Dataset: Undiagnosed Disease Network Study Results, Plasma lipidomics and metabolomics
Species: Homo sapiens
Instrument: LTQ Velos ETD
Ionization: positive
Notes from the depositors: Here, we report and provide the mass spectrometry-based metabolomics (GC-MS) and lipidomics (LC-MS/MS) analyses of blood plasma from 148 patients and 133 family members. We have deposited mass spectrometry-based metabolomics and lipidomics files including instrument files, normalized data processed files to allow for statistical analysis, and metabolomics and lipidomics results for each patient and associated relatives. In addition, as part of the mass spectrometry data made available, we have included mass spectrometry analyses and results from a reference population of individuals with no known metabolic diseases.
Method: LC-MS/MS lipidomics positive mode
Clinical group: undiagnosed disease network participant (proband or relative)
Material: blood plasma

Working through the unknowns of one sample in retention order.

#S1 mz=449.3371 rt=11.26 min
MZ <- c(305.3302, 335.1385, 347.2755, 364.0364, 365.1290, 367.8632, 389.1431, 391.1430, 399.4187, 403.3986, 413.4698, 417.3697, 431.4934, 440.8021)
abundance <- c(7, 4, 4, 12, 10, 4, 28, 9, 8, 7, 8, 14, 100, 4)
Tentative composition C26H45N2O4+. A better scan would help confirm this. Much of the strong signal is not assigned to this ion.

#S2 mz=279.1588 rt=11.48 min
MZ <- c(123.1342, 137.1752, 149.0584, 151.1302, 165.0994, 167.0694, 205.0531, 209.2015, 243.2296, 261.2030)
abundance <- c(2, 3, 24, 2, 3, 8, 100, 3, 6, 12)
Composition C16H23O4+; not identified further. A better scan would help confirm this. Much of the strong signal is not assigned to this ion.

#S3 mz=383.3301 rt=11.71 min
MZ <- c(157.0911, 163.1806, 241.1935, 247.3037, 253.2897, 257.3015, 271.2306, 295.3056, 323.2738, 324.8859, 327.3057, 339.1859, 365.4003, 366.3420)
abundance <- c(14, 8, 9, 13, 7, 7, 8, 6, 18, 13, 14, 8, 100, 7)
Tentative composition C27H43O+. A better scan would help confirm this.

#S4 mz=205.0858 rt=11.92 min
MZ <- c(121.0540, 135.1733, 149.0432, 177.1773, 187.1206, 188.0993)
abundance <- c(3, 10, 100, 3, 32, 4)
Likely siloxane background ion. Confidence 0.95.

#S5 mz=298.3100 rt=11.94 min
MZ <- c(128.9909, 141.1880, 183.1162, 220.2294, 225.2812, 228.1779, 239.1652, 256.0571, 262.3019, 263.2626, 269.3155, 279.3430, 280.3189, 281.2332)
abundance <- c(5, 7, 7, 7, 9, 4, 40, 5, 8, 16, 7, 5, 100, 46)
Tentative composition C19H40NO+. Much of the strong signal is not assigned to this ion.

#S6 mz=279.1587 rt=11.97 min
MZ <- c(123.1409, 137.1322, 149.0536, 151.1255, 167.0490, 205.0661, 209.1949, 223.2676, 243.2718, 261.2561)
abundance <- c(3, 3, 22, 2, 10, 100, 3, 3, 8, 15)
Composition C16H23O4+; not identified further. A better scan would help confirm this. Much of the strong signal is not assigned to this ion.

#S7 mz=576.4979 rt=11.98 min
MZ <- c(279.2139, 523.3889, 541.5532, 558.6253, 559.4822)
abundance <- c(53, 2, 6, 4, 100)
Composition C36H66NO4+; not identified further. A better scan would help confirm this. Much of the strong signal is not assigned to this ion.

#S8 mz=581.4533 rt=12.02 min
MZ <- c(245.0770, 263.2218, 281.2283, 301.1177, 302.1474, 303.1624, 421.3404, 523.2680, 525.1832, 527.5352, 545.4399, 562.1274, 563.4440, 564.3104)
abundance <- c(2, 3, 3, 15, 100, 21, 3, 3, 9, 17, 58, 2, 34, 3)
Tentative composition C36H62NaO4+. Another ion of the same compound would help confirm this. Confidence 0.74.
Annotated peaks: m/z 563.4440 C36H60NaO3+ (H2O lost); m/z 302.1474 C16H23NaO4+•

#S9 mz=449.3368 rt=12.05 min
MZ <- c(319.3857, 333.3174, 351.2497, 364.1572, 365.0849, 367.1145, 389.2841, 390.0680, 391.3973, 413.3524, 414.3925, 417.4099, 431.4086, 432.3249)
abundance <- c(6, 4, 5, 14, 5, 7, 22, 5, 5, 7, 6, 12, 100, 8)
Tentative composition C26H45N2O4+. A better scan would help confirm this. Much of the strong signal is not assigned to this ion.

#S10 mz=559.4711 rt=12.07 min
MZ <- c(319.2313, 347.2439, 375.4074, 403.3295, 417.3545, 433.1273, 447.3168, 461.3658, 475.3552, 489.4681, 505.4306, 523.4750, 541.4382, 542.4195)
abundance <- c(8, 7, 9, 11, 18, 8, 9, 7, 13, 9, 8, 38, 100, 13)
Tentative composition C36H63O4+. A better scan would help confirm this. Much of the strong signal is not assigned to this ion.

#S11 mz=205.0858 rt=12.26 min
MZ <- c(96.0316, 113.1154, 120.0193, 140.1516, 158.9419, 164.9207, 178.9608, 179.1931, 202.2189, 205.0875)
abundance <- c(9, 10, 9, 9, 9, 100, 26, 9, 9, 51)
Likely inorganic or metal-containing ion. A better scan would help confirm this. Confidence 0.78.

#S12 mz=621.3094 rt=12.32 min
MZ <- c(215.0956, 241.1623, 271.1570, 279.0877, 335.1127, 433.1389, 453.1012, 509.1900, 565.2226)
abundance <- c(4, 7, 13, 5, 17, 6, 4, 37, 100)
Composition C33H51O7P2+; not identified further. A better scan would help confirm this. Much of the strong signal is not assigned to this ion.

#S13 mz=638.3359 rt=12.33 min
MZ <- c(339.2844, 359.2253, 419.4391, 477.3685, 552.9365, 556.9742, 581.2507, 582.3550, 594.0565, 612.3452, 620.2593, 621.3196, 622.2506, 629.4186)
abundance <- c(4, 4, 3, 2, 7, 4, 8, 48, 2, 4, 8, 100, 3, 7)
Tentative composition C33H54NO7P2+. Another ion of the same compound would help confirm this. Much of the strong signal is not assigned to this ion.

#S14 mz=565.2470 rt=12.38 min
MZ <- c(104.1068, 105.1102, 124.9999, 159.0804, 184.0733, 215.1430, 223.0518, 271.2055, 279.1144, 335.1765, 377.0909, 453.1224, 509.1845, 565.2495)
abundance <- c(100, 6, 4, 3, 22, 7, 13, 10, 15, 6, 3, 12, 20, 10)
Mass differences fit C4H8 to 509.1845. Low-mass fragments fit 104.1068 C5H14NO+. Often a marker: 104.1068 (choline); isomers are possible. No confident formula. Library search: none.

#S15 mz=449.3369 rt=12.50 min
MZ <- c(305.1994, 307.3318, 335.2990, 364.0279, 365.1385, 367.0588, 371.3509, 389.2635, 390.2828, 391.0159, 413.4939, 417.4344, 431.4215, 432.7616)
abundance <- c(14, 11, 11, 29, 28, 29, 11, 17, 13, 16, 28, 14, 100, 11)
Tentative composition C26H45N2O4+. A better scan would help confirm this. Much of the strong signal is not assigned to this ion.

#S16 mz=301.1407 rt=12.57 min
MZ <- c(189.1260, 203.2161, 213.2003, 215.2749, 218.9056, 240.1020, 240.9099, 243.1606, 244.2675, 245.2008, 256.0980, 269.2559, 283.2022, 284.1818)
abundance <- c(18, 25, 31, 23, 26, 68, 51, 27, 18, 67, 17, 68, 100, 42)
Tentative composition C16H22NaO4+. A better scan would help confirm this. Much of the strong signal is not assigned to this ion.

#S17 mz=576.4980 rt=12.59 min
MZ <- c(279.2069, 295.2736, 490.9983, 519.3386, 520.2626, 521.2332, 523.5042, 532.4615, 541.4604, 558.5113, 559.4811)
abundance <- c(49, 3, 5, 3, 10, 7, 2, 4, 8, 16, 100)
Tentative composition C36H66NO4+. A better scan would help confirm this. Much of the strong signal is not assigned to this ion.

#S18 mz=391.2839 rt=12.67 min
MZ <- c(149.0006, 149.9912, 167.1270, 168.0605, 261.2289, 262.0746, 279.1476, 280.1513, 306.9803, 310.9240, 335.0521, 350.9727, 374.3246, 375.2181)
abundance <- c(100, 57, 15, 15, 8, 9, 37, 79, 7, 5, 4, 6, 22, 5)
Tentative composition C24H39O4+. A better scan would help confirm this. Much of the strong signal is not assigned to this ion.

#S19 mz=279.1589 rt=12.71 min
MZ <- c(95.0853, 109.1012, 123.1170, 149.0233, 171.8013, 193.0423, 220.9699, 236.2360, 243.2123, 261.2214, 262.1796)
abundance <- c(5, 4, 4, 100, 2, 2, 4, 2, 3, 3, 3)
[M+H]+ of C16H22O4; a weak lead is Dibutyl phthalate, CCCCOC(=O)c1ccccc1C(=O)OCCCC or something close to it. Class: Benzene and substituted derivatives. Confidence 0.51.
Chance of each structure for C16H22O4 [M+H]+: Dibutyl phthalate, CCCCOC(=O)c1ccccc1C(=O)OCCCC 51%; Diisobutyl phthalate, CC(C)COC(=O)c1ccccc1C(=O)OCC(C)C 7%; MEHP, CCCCC(CC)COC(=O)c1ccccc1C(=O)O 5%; not listed 37%
Annotated peaks: m/z 149.0233 C8H5O3+; m/z 123.1170 C9H15+; m/z 95.0853 C7H11+

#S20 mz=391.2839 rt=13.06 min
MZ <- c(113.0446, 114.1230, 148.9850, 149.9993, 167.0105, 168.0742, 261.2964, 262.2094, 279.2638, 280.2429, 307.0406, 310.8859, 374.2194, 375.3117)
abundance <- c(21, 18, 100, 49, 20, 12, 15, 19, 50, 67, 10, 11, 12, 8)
Tentative composition C24H39O4+. A better scan would help confirm this. Much of the strong signal is not assigned to this ion.

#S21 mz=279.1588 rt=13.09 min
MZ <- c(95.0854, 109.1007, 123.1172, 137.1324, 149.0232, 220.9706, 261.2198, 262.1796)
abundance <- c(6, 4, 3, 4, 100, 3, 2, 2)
[M+H]+ of C16H22O4; a weak lead is Dibutyl phthalate, CCCCOC(=O)c1ccccc1C(=O)OCCCC or something close to it. Class: Benzene and substituted derivatives. Confidence 0.52.
Chance of each structure for C16H22O4 [M+H]+: Dibutyl phthalate, CCCCOC(=O)c1ccccc1C(=O)OCCCC 52%; Diisobutyl phthalate, CC(C)COC(=O)c1ccccc1C(=O)OCC(C)C 7%; MEHP, CCCCC(CC)COC(=O)c1ccccc1C(=O)O 5%; not listed 36%
Annotated peaks: m/z 149.0232 C8H5O3+; m/z 109.1007 C8H13+; m/z 95.0854 C7H11+

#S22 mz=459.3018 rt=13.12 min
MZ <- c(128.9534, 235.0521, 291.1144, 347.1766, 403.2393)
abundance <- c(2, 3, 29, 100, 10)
Tentative composition C28H44O3P+. Class: Benzene and substituted derivatives. Confidence 0.78.
Chance of each structure for C28H43O3P [M+H]+: bis(2,4-ditert-butylphenyl) hydrogen phosphite, CC(C)(C)c1ccc(OP(O)Oc2ccc(C(C)(C)C)cc2C(C)(C)C)c(C(C)(C)C)c1 45%; not listed 55%
Annotated peaks: m/z 403.2393 C24H36O3P+ (C4H8 lost); m/z 347.1766 C20H28O3P+; m/z 291.1144 C16H20O3P+

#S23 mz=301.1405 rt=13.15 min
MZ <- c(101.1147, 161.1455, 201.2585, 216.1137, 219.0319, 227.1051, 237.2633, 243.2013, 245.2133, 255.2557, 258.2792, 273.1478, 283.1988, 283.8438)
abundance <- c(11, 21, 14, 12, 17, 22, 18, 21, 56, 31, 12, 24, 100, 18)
Composition C16H22NaO4+; not identified further. Another ion of the same compound would help confirm this. Much of the strong signal is not assigned to this ion.

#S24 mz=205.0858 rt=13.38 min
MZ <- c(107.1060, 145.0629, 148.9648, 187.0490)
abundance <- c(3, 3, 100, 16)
Tentative composition C12H13O3+. A better scan would help confirm this. Much of the strong signal is not assigned to this ion.

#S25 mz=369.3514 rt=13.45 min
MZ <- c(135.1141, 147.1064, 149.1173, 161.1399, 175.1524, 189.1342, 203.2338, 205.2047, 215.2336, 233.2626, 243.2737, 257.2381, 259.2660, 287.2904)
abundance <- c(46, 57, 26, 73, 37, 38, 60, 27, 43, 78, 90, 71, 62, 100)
Composition C27H45+; not identified further. A better scan would help confirm this. Much of the strong signal is not assigned to this ion.

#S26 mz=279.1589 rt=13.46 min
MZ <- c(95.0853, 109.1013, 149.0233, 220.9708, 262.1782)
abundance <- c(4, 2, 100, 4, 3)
Likely formula C16H22O4 ([M+H]+, ion C16H23O4+). Class: Benzene and substituted derivatives. Confidence 0.96.
Chance of each structure for C16H22O4 [M+H]+: Dibutyl phthalate, CCCCOC(=O)c1ccccc1C(=O)OCCCC 30%; Diisobutyl phthalate, CC(C)COC(=O)c1ccccc1C(=O)OCC(C)C 11%; MEHP, CCCCC(CC)COC(=O)c1ccccc1C(=O)O 8%; Octyl hydrogen phthalate, CCCCCCCCOC(=O)c1ccccc1C(=O)O 5%; not listed 46%
Annotated peaks: m/z 149.0233 C8H5O3+

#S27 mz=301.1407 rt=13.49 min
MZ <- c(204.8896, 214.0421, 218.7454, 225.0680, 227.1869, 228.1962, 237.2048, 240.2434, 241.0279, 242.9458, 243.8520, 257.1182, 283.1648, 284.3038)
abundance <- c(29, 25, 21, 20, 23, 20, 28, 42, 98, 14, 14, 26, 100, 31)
Tentative composition C16H22NaO4+. Much of the strong signal is not assigned to this ion.

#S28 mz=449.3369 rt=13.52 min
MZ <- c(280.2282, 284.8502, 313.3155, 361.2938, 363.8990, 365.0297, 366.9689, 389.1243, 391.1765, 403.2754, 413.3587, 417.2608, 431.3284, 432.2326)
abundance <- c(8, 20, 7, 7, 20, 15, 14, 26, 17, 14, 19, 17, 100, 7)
Tentative composition C26H45N2O4+.

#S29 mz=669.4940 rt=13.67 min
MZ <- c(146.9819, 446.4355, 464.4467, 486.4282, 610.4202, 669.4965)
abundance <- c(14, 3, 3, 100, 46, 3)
Tentatively the lipid SM 30:1;O2 (C35H71N2O6P, [M+Na]+). Confidence 0.54.
Annotated peaks: m/z 669.4965 C35H71N2NaO6P+ precursor; m/z 610.4202 C32H62NNaO6P+ (C3H9N lost); m/z 486.4282 C30H57NNaO2+; m/z 146.9819 C2H5NaO4P+
